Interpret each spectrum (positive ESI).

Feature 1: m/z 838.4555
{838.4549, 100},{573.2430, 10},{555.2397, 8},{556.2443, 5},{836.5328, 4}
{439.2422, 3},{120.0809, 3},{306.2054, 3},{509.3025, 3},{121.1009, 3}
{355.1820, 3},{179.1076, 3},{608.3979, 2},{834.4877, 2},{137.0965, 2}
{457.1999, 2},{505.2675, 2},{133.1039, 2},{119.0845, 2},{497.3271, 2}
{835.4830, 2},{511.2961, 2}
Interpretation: By mass alone: 137.0965 C9H13O+, 121.1009 C9H13+, 120.0809 C8H10N+. tR 8.7 min.

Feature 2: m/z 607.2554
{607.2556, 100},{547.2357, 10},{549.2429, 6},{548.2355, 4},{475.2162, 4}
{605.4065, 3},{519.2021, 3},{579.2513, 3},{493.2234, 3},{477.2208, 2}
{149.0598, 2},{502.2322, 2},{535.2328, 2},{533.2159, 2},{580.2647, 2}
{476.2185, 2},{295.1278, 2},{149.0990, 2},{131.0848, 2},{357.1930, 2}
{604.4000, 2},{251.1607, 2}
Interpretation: Losses from the precursor: C2H4O2 to 547.2357. By mass alone: 131.0848 C10H11+. tR 8.7 min.

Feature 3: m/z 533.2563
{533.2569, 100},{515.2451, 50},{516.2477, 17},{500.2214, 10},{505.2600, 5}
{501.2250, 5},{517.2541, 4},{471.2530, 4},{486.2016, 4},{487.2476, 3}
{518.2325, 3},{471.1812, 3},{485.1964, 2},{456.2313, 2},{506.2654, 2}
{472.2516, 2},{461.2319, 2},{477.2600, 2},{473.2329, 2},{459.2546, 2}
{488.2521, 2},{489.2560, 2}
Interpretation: C33H33N4O3+; most likely C33H32N4O3 as [M+H]+. No structure assigned. Likely class: Tetrapyrroles and derivatives. Estimated probability 0.76. tR 8.7 min.
Peak formulas, by exact mass: 533.2569 precursor; 515.2451 C33H31N4O2+; 505.2600 C32H33N4O2+; 501.2250 C32H29N4O2+; 500.2214 C32H28N4O2+•; 487.2476 C32H31N4O+; 485.1964 C31H25N4O2+; 471.2530 C32H31N4+; 471.1812 C30H23N4O2+

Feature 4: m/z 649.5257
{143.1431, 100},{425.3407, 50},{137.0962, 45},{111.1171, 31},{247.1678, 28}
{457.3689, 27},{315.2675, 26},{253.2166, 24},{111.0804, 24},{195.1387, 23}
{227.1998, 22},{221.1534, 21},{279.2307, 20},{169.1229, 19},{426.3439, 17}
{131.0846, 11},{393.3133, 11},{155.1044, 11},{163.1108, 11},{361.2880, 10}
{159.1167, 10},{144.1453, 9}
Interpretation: By mass alone: 169.1229 C10H17O2+, 159.1167 C12H15+, 111.1171 C8H15+. tR 8.7 min.

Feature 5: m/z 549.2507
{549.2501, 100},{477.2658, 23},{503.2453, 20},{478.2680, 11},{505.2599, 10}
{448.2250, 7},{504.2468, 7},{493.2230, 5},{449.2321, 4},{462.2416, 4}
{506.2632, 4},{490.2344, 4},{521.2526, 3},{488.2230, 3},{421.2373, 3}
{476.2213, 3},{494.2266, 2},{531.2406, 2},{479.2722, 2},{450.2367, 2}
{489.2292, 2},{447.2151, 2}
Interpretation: C33H33N4O4+; most likely C33H32N4O4 as [M+H]+. No structure assigned. Estimated probability 0.79. tR 8.9 min.
Possible structures for C33H32N4O4 [M+H]+ (probability): C=Cc1c(C)c2cc3nc4c5c6nc(cc7[nH]c(cc1[nH]2)c(C)c7CC)C(C)=C6C(=O)OC5(O)C(=O)CCC4C3C, p=0.10; C=CC1=C(C)c2cc3[nH]c(c4c5[nH]c(cc6nc(cc1n2)C(C)=C6CC)c(C)c5C(=O)OC4=O)C(CCC=O)C3C (in silico), p=0.09; none of these, p=0.81
Peak formulas, by exact mass: 549.2501 precursor; 531.2406 C33H31N4O3+; 521.2526 C32H33N4O3+; 505.2599 C32H33N4O2+; 503.2453 C32H31N4O2+; 493.2230 C30H29N4O3+; 489.2292 C31H29N4O2+; 477.2658 C31H33N4O+; 476.2213 C32H30NO3+; 449.2321 C29H29N4O+

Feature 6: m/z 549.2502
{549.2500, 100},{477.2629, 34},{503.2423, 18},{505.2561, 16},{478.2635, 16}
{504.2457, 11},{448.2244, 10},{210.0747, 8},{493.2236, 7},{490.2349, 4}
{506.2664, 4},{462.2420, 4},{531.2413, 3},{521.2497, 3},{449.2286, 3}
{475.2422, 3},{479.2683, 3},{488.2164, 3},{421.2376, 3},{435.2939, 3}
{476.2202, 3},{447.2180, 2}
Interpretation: C33H33N4O4+; most likely C33H32N4O4 as [M+H]+. No structure assigned. Estimated probability 0.78. tR 8.9 min.
Possible structures for C33H32N4O4 [M+H]+ (probability): C=Cc1c(C)c2cc3nc4c5c6nc(cc7[nH]c(cc1[nH]2)c(C)c7CC)C(C)=C6C(=O)OC5(O)C(=O)CCC4C3C, p=0.10; C=CC1=C(C)c2cc3[nH]c(c4c5[nH]c(cc6nc(cc1n2)C(C)=C6CC)c(C)c5C(=O)OC4=O)C(CCC=O)C3C (in silico), p=0.09; none of these, p=0.81
Peak formulas, by exact mass: 549.2500 precursor; 531.2413 C33H31N4O3+; 505.2561 C32H33N4O2+; 503.2423 C32H31N4O2+; 493.2236 C30H29N4O3+; 477.2629 C31H33N4O+; 476.2202 C32H30NO3+; 462.2420 C32H32NO2+; 447.2180 C29H27N4O+

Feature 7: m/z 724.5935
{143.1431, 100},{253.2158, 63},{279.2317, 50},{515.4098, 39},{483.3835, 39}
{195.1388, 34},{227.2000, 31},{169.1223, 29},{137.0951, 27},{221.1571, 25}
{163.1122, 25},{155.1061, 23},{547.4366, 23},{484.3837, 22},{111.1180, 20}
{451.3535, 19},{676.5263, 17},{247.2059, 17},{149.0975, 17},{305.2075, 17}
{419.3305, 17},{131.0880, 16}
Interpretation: By mass alone: 163.1122 C11H15O+. tR 8.9 min.

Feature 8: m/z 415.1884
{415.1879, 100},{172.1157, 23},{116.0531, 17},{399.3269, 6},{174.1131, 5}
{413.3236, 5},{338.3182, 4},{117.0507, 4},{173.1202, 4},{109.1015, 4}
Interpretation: Ion formula probably C18H36N2NaOS3+. This ion alone may not settle the call. Estimated probability 0.71. tR 9.0 min.
Peak formulas, by exact mass: 415.1879 precursor; 172.1157 C9H18NS+; 116.0531 C5H10NS+; 109.1015 C8H13+

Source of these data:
Organism or sample type: Cyanobacteria
Instrument: maXis
Project: Cyanobacteria Plate 32 33 34
